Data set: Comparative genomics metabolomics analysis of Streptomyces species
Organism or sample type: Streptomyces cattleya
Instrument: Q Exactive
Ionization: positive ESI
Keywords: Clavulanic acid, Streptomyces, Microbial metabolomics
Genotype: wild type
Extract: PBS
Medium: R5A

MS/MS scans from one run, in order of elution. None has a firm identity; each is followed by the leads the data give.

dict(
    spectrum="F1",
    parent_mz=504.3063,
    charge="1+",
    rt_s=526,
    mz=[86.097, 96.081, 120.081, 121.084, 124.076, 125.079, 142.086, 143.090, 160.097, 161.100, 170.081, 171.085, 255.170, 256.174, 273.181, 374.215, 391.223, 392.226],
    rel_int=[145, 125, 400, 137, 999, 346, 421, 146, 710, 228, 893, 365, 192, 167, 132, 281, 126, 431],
    assignment=["C5H12N+", "C6H10N+", "C8H10N+", "", "C7H10NO+", "", "C7H12NO2+", "", "C7H14NO3+", "", "C8H12NO3+", "", "C13H23N2O3+", "", "C13H25N2O4+", "", "C21H31N2O5+", ""]
)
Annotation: C27H42N3O6+; most likely C27H41N3O6 as [M+H]+. No structure assigned. (p = 0.82)

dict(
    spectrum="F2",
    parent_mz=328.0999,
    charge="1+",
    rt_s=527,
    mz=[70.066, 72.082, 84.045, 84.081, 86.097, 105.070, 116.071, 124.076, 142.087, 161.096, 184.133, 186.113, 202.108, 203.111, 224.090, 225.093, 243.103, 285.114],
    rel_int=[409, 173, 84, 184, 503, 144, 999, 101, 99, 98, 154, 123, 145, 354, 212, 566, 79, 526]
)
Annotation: Fragments with one fitting formula: 142.087 C7H12NO2+, 124.076 C7H10NO+, 116.071 C5H10NO2+, 105.070 C8H9+, 86.097 C5H12N+, 84.081 C5H10N+, 84.045 C4H6NO+, 72.082 C4H10N+. Often a marker: 86.097 (leucine or isoleucine immonium), 84.081 (lysine or pipecolate immonium); isomers are possible. Formula: undetermined. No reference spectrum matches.

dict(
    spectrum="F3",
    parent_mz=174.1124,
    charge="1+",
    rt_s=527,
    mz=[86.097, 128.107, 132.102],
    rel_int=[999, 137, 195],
    assignment=["C5H12N+ (C3H4O3 lost)", "C7H14NO+ (CH2O2 lost)", "C6H14NO2+ (C2H2O lost)"]
)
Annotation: [M+H]+ of C8H15NO3; a weak lead is N-acetyl-l-leucine, CC(=O)NC(CC(C)C)C(=O)O or something close to it. Likely class: Carboxylic acids and derivatives. (p = 0.57).
Possible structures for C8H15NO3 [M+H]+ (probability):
0.57 N-acetyl-l-leucine, CC(=O)NC(CC(C)C)C(=O)O
0.06 N-Acetyl-allo-isoleucine, CCC(C)C(NC(C)=O)C(=O)O
0.37 something else

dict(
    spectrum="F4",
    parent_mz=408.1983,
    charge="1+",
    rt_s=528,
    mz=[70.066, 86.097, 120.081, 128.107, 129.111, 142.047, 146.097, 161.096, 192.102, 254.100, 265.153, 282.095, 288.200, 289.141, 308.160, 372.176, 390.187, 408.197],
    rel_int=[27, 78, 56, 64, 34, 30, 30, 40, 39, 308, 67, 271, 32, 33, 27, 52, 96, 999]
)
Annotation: Losses from the precursor: H2O to 390.187. Fragments with one fitting formula: 146.097 C10H12N+, 128.107 C7H14NO+, 120.081 C8H10N+, 86.097 C5H12N+. Often a marker: 120.081 (phenylalanine immonium), 86.097 (leucine or isoleucine immonium); isomers are possible. Formula: undetermined. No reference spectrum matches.

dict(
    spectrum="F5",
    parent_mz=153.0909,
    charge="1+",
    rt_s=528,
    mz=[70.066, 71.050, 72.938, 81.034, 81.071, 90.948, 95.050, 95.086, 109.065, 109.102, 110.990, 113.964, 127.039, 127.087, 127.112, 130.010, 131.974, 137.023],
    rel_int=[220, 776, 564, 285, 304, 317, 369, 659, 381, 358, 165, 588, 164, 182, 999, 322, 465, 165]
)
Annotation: Losses from the precursor: CO2 to 109.102. Fragments with one fitting formula: 109.102 C8H13+, 109.065 C7H9O+, 95.086 C7H11+, 95.050 C6H7O+, 81.071 C6H9+, 81.034 C5H5O+. Formula: undetermined. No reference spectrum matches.

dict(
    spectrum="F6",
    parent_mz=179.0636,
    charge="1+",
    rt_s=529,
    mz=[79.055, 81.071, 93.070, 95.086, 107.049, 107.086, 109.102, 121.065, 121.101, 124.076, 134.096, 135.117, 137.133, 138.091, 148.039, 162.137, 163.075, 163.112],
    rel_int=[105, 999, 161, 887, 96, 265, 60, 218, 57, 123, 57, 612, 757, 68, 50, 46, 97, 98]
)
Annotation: Fragments with one fitting formula: 93.070 C7H9+, 79.055 C6H7+. Formula: undetermined. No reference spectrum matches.

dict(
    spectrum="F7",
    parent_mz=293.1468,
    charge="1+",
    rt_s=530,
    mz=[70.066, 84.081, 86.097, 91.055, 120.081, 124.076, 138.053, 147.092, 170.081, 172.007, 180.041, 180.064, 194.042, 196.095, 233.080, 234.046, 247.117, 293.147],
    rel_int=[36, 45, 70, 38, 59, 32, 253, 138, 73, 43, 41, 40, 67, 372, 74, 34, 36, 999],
    assignment=["C4H8N+", "C5H10N+", "C5H12N+", "C7H7+", "C8H10N+", "C7H10NO+", "C5H9NNaO2+", "C9H11N2+", "C8H12NO3+", "", "", "C7H11NNaO3+", "C7H9NNaO4+ (C6H13N lost)", "C8H15NNaO3+ (C5H7NO lost)", "", "", "", "precursor"]
)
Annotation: Tentative composition C13H22N2NaO4+. Likely class: Carboxylic acids and derivatives. (p = 0.60)

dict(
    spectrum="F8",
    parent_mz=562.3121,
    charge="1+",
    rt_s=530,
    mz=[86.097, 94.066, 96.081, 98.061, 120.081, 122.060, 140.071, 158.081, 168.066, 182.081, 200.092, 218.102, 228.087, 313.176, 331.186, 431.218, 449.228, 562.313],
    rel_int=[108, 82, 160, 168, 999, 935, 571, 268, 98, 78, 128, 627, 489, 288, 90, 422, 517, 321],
    assignment=["C5H12N+", "C6H8N+", "C6H10N+", "C5H8NO+", "C8H10N+", "C7H8NO+", "C7H10NO2+", "C7H12NO3+", "C8H10NO3+", "C9H12NO3+", "C9H14NO4+", "C9H16NO5+", "C10H14NO5+", "C15H25N2O5+", "C15H27N2O6+", "C23H31N2O6+", "C23H33N2O7+", "precursor"]
)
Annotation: [M+H]+ of C29H43N3O8; a weak lead is CCC(C)C(=O)NC(Cc1ccccc1)C(=O)OC(CC(=O)O)C1C(OC(C)=O)CCN1C(=O)C(N)C(C)CC or something close to it. Likely class: Peptidomimetics. (p = 0.52).
Possible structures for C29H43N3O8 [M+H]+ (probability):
0.26 CCC(C)C(=O)NC(Cc1ccccc1)C(=O)OC(CC(=O)O)C1C(OC(C)=O)CCN1C(=O)C(N)C(C)CC
0.74 something else

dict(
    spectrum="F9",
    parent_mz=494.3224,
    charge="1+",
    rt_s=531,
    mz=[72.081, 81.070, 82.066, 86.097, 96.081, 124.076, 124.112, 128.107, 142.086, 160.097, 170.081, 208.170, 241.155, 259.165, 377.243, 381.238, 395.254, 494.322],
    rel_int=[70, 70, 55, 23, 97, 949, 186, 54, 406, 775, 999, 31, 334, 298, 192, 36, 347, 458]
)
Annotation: Candidate ion formulas, none certain: C26H44N3O6+ (score 0.58, explains 98%). Assuming C26H44N3O6+: peaks explained: 395.254 C21H35N2O5+, 377.243 C21H33N2O4+, 259.165 C12H23N2O4+, 241.155 C12H21N2O3+, 170.081 C8H12NO3+, 160.097 C7H14NO3+, 142.086 C7H12NO2+, 128.107 C7H14NO+, 124.112 C8H14N+, 124.076 C7H10NO+, 96.081 C6H10N+, 82.066 C5H8N+, 81.070 C6H9+, 72.081 C4H10N+. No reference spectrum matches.

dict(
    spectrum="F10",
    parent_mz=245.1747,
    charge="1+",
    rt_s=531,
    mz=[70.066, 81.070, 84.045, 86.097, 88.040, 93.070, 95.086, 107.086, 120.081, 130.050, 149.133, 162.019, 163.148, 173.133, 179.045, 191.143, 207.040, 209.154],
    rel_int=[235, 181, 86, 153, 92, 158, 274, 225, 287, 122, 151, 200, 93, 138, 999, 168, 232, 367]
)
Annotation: Losses from the precursor: 2 H2O to 209.154, 3 H2O to 191.143. Fragments with one fitting formula: 120.081 C8H10N+, 95.086 C7H11+, 86.097 C5H12N+, 81.070 C6H9+, 70.066 C4H8N+. Often a marker: 120.081 (phenylalanine immonium), 86.097 (leucine or isoleucine immonium), 70.066 (proline immonium); isomers are possible. Formula: undetermined. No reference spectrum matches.

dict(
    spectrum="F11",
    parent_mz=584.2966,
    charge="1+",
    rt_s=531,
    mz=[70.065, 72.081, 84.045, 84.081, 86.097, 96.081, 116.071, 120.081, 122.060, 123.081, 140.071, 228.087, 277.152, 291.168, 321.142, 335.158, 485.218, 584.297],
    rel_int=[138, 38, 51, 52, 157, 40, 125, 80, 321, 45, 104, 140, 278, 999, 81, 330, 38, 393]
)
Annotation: Fragments with one fitting formula: 140.071 C7H10NO2+, 122.060 C7H8NO+, 120.081 C8H10N+, 116.071 C5H10NO2+, 86.097 C5H12N+, 84.081 C5H10N+, 84.045 C4H6NO+, 70.065 C4H8N+. Often a marker: 86.097 (leucine or isoleucine immonium); isomers are possible. Candidate ion formulas, none certain: C31H42N3O8+ (score 0.36, explains 100%). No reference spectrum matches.

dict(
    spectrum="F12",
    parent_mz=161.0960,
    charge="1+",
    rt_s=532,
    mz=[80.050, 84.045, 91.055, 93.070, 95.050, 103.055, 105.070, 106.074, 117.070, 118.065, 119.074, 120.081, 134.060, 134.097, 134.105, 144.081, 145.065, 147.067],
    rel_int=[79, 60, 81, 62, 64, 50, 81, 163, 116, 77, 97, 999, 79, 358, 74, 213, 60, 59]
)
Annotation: Fragments with one fitting formula: 120.081 C8H10N+, 118.065 C8H8N+, 117.070 C9H9+, 105.070 C8H9+, 95.050 C6H7O+, 93.070 C7H9+, 91.055 C7H7+. Often a marker: 120.081 (phenylalanine immonium); isomers are possible. Formula: undetermined. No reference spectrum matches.

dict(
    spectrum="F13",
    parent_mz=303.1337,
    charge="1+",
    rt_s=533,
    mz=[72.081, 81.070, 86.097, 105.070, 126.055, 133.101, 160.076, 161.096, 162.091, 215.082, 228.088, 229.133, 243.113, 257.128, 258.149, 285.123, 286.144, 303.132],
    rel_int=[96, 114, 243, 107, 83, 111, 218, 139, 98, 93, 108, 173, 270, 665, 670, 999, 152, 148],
    assignment=["C4H10N+", "C6H9+", "C5H12N+", "C8H9+", "C6H8NO2+", "C10H13+", "C10H10NO+", "C11H13O+", "C10H12NO+", "C12H11N2O2+ (C4H8O2 lost)", "", "C14H17N2O+ (C2H2O3 lost)", "C14H15N2O2+ (C2H4O2 lost)", "C15H17N2O2+ (CH2O2 lost)", "", "C16H17N2O3+ (H2O lost)", "", "precursor"]
)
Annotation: C16H19N2O4+; most likely C16H18N2O4 as [M+H]+. No structure assigned. (p = 0.82)

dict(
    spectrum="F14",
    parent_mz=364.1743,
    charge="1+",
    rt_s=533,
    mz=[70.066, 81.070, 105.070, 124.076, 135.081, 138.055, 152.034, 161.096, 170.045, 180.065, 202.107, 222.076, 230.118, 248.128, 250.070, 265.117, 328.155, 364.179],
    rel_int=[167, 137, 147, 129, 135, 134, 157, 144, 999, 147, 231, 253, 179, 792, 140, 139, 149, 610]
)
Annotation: Losses from the precursor: C8H13NO5 to 161.096. Candidate ion formulas, none certain: C19H26NO6+ (score 0.81, explains 87%). If right, neutral C19H25NO6, [M+H]+. Assuming C19H26NO6+: assigned ions: 328.155 C19H22NO4+, 248.128 C14H18NO3+, 230.118 C14H16NO2+, 222.076 C11H12NO4+, 202.107 C9H16NO4+, 180.065 C9H10NO3+, 170.045 C7H8NO4+, 161.096 C11H13O+, 152.034 C7H6NO3+, 138.055 C7H8NO2+, 135.081 C9H11O+, 124.076 C7H10NO+, 105.070 C8H9+, 81.070 C6H9+, 70.066 C4H8N+. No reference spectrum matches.

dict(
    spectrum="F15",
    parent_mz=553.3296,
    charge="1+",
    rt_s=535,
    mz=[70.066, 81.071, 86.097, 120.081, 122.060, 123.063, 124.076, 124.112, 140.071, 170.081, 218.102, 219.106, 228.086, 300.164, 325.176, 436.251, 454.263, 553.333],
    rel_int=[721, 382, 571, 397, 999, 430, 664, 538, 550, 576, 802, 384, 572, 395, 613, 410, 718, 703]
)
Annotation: Fragments with one fitting formula: 170.081 C8H12NO3+, 140.071 C7H10NO2+, 124.112 C8H14N+, 124.076 C7H10NO+, 122.060 C7H8NO+, 120.081 C8H10N+, 86.097 C5H12N+, 81.071 C6H9+, 70.066 C4H8N+. Often a marker: 120.081 (phenylalanine immonium), 86.097 (leucine or isoleucine immonium), 70.066 (proline immonium); isomers are possible. Formula: undetermined. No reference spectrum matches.
